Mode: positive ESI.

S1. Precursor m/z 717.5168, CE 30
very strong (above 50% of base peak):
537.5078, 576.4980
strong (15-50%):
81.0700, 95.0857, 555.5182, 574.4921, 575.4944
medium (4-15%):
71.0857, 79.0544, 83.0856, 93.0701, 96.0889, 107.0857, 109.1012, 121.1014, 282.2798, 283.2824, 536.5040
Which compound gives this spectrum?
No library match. Formula: undetermined. Neutral losses: C2H8NO4P to 576.4980. By mass alone: 121.1014 C9H13+, 109.1012 C8H13+, 107.0857 C8H11+, 95.0857 C7H11+, 93.0701 C7H9+, 83.0856 C6H11+, 81.0700 C6H9+, 79.0544 C6H7+, 71.0857 C5H11+. The spectrum may be mixed. RT = 283 s

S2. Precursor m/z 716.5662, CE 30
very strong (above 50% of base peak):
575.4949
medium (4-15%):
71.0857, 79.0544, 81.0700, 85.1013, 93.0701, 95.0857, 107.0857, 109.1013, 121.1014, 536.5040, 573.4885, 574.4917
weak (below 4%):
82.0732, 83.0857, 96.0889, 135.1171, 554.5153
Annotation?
The ion is C40H78NO9+. This scan alone may not settle the call. The spectrum may be mixed. RT = 284 s

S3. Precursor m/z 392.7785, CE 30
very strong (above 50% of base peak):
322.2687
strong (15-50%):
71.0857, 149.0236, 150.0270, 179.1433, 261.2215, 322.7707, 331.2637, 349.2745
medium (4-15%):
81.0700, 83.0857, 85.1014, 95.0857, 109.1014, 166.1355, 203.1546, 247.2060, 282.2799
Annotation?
Reads as multiply charged ion. This ion alone may not settle the call. RT = 286 s

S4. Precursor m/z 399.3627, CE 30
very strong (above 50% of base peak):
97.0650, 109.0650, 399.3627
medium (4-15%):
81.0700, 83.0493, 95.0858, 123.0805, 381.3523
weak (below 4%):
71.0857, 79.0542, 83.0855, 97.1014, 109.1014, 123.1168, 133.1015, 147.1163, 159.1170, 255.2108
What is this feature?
Tentatively campest-4-en-3-one, CC(C)C(C)CCC(C)C1CCC2C3CCC4=CC(=O)CCC4(C)C3CCC12C (C28H46O, [M+H]+). Likely class: Steroids and steroid derivatives. RT = 288 s.
Candidates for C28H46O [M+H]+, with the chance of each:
  campest-4-en-3-one, CC(C)C(C)CCC(C)C1CCC2C3CCC4=CC(=O)CCC4(C)C3CCC12C (0.70)
  CCC(C)CCCC(C)C1CCC2C3CCC4=CC(=O)CCC4(C)C3CCC12C (0.03)
  not listed (0.27)
Fragment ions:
  m/z 81.0700 C6H9+
  m/z 83.0493 C5H7O+
  m/z 83.0855 C6H11+
  m/z 95.0858 C7H11+
  m/z 97.0650 C6H9O+
  m/z 97.1014 C7H13+
  m/z 109.0650 C7H9O+
  m/z 109.1014 C8H13+
  m/z 123.0805 C8H11O+
  m/z 159.1170 C12H15+
  m/z 381.3523 C28H45+ loss of H2O
  m/z 399.3627 precursor

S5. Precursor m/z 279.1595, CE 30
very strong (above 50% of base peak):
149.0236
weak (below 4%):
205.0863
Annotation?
Tentatively Dibutyl phthalate, CCCCOC(=O)c1ccccc1C(=O)OCCCC or a related isomer (C16H22O4, [M+H]+). Likely class: Benzene and substituted derivatives. RT = 289 s.
Candidates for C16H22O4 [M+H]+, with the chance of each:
  Dibutyl phthalate, CCCCOC(=O)c1ccccc1C(=O)OCCCC (0.48)
  Diisobutyl phthalate, CC(C)COC(=O)c1ccccc1C(=O)OCC(C)C (0.07)
  Octyl hydrogen phthalate, CCCCCCCCOC(=O)c1ccccc1C(=O)O (0.05)
  not listed (0.40)
Fragment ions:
  m/z 149.0236 C8H5O3+

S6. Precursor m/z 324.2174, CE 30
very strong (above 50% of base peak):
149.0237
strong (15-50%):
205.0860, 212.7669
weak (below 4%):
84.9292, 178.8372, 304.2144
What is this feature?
The ion is C18H30NO4+. Likely class: Benzene and substituted derivatives. This scan alone may not settle the call. RT = 290 s.
Fragment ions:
  m/z 149.0237 C8H5O3+

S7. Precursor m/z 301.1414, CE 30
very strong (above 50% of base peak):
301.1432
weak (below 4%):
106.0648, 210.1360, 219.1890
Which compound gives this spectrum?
The ion is C16H22NaO4+. This ion alone may not settle the call. RT = 290 s

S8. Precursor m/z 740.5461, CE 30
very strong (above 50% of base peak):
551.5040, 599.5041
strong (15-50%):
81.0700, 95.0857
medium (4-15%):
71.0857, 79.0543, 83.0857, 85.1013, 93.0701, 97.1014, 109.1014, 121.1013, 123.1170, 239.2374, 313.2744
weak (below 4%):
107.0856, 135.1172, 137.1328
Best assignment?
Ion formula probably C38H79NO10P+. This ion alone may not settle the call. RT = 290 s.
Fragment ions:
  m/z 71.0857 C5H11+
  m/z 79.0543 C6H7+
  m/z 81.0700 C6H9+
  m/z 83.0857 C6H11+
  m/z 85.1013 C6H13+
  m/z 93.0701 C7H9+
  m/z 95.0857 C7H11+
  m/z 97.1014 C7H13+
  m/z 109.1014 C8H13+
  m/z 121.1013 C9H13+
  m/z 123.1170 C9H15+
  m/z 239.2374 C16H31O+
  m/z 313.2744 C19H37O3+
  m/z 551.5040 C35H67O4+

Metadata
Source: Arabidopsis thaliana
Mass spectrometer: Thermo Q Exactive HF hybrid Orbitrap
Sample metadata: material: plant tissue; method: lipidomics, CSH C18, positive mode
Dataset: Arabidopsis Nit1 knockout metabolomics
Accession: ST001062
